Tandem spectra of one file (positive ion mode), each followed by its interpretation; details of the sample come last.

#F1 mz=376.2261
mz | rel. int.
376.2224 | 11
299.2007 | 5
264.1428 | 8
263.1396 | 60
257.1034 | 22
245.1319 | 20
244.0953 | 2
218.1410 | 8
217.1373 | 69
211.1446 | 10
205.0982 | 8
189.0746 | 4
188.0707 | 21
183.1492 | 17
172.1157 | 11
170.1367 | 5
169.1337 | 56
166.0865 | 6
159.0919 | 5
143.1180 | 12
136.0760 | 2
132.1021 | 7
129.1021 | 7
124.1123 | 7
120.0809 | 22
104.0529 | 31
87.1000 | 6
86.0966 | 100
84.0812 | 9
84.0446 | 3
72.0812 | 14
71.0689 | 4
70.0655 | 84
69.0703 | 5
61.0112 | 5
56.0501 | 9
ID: Assigned ions: 263.1396 C14H19N2O3+, 188.0707 C11H10NO2+, 169.1337 C9H17N2O+, 120.0809 C8H10N+, 86.0966 C5H12N+, 70.0655 C4H8N+. Ion C20H30N3O4+, likely [M+H]+ of C20H29N3O4; structure open. Confidence 0.76. Observed at 2.5 min.

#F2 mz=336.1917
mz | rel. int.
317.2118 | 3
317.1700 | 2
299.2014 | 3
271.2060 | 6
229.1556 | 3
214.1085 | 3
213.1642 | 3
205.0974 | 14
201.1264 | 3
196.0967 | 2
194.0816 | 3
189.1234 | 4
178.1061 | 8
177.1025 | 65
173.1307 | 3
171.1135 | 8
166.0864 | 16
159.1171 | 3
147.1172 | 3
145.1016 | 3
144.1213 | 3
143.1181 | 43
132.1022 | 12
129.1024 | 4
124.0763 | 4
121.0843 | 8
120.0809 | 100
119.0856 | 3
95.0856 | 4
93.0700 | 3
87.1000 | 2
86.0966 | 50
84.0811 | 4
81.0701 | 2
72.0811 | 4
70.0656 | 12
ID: Fragment formulas: 205.0974 C11H13N2O2+, 177.1025 C10H13N2O+, 166.0864 C9H12NO2+, 143.1181 C7H15N2O+, 120.0809 C8H10N+, 86.0966 C5H12N+. Tentatively Gly-Leu-Phe, CC(C)CC(NC(=O)CN)C(=O)NC(Cc1ccccc1)C(=O)O or a related isomer (C17H25N3O4, [M+H]+). Confidence 0.52. Observed at 2.5 min.
Candidates for C17H25N3O4 [M+H]+, with the chance of each: Gly-Leu-Phe, CC(C)CC(NC(=O)CN)C(=O)NC(Cc1ccccc1)C(=O)O: 29%; Gly-Phe-Leu, CC(C)CC(NC(=O)C(Cc1ccccc1)NC(=O)CN)C(=O)O: 5%; Gly-Phe-Ile, CCC(C)C(NC(=O)C(Cc1ccccc1)NC(=O)CN)C(=O)O: 5%; Gly-Ile-Phe, CCC(C)C(NC(=O)CN)C(=O)NC(Cc1ccccc1)C(=O)O: 5%; something else: 56%

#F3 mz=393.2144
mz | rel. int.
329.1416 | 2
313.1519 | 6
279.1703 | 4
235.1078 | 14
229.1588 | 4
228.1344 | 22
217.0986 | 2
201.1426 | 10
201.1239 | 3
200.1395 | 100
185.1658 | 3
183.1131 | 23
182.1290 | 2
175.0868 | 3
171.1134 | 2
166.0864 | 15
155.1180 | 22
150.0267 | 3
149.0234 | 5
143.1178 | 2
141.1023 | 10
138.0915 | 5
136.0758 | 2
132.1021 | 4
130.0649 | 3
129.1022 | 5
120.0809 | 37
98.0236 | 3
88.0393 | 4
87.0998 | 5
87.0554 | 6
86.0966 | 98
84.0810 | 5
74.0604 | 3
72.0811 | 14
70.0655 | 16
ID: Main product ions: 228.1344 C10H18N3O3+, 200.1395 C9H18N3O2+, 183.1131 C9H15N2O2+, 155.1180 C8H15N2O+, 120.0809 C8H10N+, 86.0966 C5H12N+. Tentatively Asn-Ile-Phe, CCC(C)C(NC(=O)C(N)CC(N)=O)C(=O)NC(Cc1ccccc1)C(=O)O or a related isomer (C19H28N4O5, [M+H]+). Confidence 0.52. Observed at 2.5 min.
Candidates for C19H28N4O5 [M+H]+, with the chance of each: Asn-Ile-Phe, CCC(C)C(NC(=O)C(N)CC(N)=O)C(=O)NC(Cc1ccccc1)C(=O)O: 9%; Asn-Leu-Phe, CC(C)CC(NC(=O)C(N)CC(N)=O)C(=O)NC(Cc1ccccc1)C(=O)O: 8%; something else: 83%

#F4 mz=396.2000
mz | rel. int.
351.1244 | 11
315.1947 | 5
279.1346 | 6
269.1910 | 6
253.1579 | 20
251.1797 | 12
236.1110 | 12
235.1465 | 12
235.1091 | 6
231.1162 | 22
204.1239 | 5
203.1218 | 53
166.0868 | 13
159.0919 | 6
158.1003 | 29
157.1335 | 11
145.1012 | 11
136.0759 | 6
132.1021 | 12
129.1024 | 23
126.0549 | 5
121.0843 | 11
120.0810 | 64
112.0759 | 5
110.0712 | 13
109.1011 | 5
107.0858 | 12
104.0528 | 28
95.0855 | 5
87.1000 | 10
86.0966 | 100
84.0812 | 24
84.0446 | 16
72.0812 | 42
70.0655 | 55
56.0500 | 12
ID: Best ion formula, uncertain: C18H31NNaO7+. This ion alone may not settle the call. Confidence 0.71. Observed at 2.5 min.

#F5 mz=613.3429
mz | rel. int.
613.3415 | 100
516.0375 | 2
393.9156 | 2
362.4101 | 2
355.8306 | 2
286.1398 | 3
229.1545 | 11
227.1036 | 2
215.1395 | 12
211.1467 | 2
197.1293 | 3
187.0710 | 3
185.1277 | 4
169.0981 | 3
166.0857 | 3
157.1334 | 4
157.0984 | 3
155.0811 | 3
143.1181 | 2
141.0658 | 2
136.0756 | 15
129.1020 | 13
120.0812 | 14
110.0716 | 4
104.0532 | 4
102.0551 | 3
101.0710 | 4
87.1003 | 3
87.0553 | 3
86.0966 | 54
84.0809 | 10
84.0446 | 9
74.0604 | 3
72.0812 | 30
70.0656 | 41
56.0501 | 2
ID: Fragments with one fitting formula: 86.0966 C5H12N+, 72.0812 C4H10N+, 70.0656 C4H8N+. Observed at 2.6 min.

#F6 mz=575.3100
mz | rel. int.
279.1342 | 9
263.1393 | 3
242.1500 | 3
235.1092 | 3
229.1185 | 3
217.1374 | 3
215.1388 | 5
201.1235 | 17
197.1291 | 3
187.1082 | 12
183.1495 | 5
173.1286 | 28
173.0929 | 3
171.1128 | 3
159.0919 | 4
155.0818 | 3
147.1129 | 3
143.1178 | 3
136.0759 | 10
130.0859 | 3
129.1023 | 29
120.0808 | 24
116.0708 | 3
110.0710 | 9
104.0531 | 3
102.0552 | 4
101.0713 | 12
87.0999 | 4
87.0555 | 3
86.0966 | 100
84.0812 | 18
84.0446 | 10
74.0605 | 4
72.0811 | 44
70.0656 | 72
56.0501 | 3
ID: Fragments with one fitting formula: 86.0966 C5H12N+, 72.0811 C4H10N+, 70.0656 C4H8N+. Observed at 2.6 min.

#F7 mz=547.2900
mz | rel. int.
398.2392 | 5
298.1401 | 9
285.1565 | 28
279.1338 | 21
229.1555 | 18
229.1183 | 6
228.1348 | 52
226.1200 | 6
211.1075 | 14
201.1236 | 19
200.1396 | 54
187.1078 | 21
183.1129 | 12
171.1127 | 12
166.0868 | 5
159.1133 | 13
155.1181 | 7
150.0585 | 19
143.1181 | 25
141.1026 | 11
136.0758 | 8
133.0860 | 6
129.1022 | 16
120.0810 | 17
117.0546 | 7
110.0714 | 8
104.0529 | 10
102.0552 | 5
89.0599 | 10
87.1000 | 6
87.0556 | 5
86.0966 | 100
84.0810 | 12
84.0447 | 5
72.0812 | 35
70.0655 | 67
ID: Fragments with one fitting formula: 86.0966 C5H12N+, 72.0812 C4H10N+, 70.0655 C4H8N+. Observed at 2.6 min.

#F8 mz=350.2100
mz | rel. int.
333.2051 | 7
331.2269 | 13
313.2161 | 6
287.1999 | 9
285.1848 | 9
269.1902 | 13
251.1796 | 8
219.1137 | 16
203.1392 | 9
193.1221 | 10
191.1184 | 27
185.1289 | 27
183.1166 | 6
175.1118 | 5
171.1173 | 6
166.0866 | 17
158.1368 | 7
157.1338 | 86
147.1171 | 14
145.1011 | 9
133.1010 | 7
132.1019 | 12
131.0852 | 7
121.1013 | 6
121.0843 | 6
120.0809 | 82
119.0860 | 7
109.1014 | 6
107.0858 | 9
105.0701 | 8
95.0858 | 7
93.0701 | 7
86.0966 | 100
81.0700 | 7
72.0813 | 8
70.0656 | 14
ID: Main product ions: 157.1338 C8H17N2O+, 120.0809 C8H10N+, 86.0966 C5H12N+. Ion C18H28N3O4+, likely [M+H]+ of C18H27N3O4; structure open. Confidence 0.96. Observed at 2.6 min.
Candidates for C18H27N3O4 [M+H]+, with the chance of each: Ala-Ile-Phe, CCC(C)C(NC(=O)C(C)N)C(=O)NC(Cc1ccccc1)C(=O)O: 8%; Leu-Ala-Phe, CC(C)CC(N)C(=O)NC(C)C(=O)NC(Cc1ccccc1)C(=O)O: 5%; something else: 87%

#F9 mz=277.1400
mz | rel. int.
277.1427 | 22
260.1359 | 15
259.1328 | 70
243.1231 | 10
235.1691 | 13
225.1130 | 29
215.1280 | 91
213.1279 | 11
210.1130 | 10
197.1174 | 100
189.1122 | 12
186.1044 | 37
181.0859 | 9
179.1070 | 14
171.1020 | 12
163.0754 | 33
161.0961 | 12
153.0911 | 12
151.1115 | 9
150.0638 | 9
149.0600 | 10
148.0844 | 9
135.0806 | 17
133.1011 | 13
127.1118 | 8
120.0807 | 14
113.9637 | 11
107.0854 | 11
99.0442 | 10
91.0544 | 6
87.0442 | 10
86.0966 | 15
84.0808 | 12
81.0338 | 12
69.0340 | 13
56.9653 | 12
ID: Fragments with one fitting formula: 133.1011 C10H13+, 86.0966 C5H12N+, 69.0340 C4H5O+. Observed at 2.6 min.

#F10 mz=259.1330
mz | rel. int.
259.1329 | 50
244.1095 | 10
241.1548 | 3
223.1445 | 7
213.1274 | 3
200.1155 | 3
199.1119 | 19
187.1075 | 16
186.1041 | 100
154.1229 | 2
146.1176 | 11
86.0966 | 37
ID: Mass differences fit C2H4O2 to 199.1119. Fragments with one fitting formula: 86.0966 C5H12N+. Observed at 2.6 min.

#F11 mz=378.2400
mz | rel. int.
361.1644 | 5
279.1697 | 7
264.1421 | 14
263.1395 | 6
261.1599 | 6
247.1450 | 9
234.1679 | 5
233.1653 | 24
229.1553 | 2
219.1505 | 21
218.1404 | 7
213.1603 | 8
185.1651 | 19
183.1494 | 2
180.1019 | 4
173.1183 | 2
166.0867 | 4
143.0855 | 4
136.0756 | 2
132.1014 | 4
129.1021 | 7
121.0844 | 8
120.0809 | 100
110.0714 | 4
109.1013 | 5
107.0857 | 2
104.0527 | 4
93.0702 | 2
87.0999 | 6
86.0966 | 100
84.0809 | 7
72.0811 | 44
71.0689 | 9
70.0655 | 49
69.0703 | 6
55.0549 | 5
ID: Assigned ions: 233.1653 C14H21N2O+, 219.1505 C13H19N2O+, 120.0809 C8H10N+, 86.0966 C5H12N+, 72.0811 C4H10N+, 70.0655 C4H8N+. Tentatively Val-Ile-Phe, CCC(C)C(NC(=O)C(N)C(C)C)C(=O)NC(Cc1ccccc1)C(=O)O or a related isomer (C20H31N3O4, [M+H]+). Class: Polypeptides. Confidence 0.52. Observed at 2.6 min.
Candidates for C20H31N3O4 [M+H]+, with the chance of each: Val-Leu-Phe, CC(C)CC(NC(=O)C(N)C(C)C)C(=O)NC(Cc1ccccc1)C(=O)O: 19%; Val-Ile-Phe, CCC(C)C(NC(=O)C(N)C(C)C)C(=O)NC(Cc1ccccc1)C(=O)O: 8%; something else: 73%

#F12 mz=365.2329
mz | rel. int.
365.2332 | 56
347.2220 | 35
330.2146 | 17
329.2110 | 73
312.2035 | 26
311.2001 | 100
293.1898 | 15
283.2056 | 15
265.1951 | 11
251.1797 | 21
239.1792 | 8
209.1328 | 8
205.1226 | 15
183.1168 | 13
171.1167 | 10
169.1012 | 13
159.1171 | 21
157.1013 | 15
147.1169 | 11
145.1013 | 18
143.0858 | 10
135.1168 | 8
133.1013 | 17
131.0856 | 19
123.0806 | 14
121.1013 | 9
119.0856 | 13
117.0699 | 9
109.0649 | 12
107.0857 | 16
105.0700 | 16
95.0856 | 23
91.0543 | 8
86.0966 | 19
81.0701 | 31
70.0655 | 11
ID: Mass differences fit H2O to 347.2220, 2 H2O to 329.2110, 3 H2O to 311.2001. Fragments with one fitting formula: 159.1171 C12H15+, 95.0856 C7H11+, 81.0701 C6H9+. Observed at 2.6 min.

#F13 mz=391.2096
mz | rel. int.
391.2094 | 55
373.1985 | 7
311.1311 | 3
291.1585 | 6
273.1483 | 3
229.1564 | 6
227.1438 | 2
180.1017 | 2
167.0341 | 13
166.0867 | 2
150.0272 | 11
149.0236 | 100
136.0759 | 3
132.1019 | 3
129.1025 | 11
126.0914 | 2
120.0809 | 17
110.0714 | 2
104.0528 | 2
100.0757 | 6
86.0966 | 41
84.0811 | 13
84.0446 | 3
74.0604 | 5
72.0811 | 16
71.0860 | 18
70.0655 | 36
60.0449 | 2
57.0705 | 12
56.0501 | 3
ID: Fragments with one fitting formula: 86.0966 C5H12N+, 71.0860 C5H11+, 70.0655 C4H8N+. Observed at 2.6 min.

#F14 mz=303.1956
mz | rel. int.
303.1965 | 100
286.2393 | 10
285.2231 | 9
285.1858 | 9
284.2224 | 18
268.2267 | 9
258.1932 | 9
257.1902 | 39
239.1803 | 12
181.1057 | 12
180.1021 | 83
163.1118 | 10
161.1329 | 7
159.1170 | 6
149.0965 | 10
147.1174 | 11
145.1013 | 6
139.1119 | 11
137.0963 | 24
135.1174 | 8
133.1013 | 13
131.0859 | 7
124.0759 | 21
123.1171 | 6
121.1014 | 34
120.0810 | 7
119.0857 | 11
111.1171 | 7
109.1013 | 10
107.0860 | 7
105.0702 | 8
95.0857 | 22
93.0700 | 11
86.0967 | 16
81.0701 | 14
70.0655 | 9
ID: Mass differences fit H2O to 285.1858, CH2O2 to 257.1902, CH2O2 + H2O to 239.1803. Fragments with one fitting formula: 121.1014 C9H13+, 95.0857 C7H11+, 86.0967 C5H12N+. Observed at 2.6 min.

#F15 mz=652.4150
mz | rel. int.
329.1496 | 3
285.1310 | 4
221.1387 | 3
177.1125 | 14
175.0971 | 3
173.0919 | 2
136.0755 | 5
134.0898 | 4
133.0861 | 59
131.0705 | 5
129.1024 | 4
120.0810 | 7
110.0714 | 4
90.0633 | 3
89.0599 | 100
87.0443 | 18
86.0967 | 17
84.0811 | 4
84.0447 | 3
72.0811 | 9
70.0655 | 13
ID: Main product ions: 133.0861 C6H13O3+, 89.0599 C4H9O2+. [M+NH4]+ of C28H58O15, probably HO-PEG14-OH, OCCOCCOCCOCCOCCOCCOCCOCCOCCOCCOCCOCCOCCOCCO. Class: Organooxygen compounds. Confidence 0.82. Observed at 2.6 min.
Candidates for C28H58O15 [M+NH4]+, with the chance of each: HO-PEG14-OH, OCCOCCOCCOCCOCCOCCOCCOCCOCCOCCOCCOCCOCCOCCO: 82%; something else: 18%

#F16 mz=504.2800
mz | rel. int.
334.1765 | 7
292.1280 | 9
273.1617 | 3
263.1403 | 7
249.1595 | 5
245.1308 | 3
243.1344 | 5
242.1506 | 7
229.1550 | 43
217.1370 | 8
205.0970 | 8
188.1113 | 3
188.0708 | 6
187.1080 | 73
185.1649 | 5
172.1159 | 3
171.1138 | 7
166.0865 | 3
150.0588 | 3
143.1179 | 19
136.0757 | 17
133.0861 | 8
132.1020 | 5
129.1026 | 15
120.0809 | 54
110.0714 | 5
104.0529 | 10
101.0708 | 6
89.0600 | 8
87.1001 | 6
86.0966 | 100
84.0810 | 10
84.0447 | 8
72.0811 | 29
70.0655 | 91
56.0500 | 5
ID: Fragments with one fitting formula: 120.0809 C8H10N+, 86.0966 C5H12N+, 70.0655 C4H8N+. Observed at 2.7 min.

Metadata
Organism or sample type: Rattus norvegicus
MS platform: Q Exactive
Study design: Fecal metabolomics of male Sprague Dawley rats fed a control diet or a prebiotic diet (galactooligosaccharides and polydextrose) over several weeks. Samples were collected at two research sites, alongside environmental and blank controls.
Material: feces
Title: ONR RatStudy
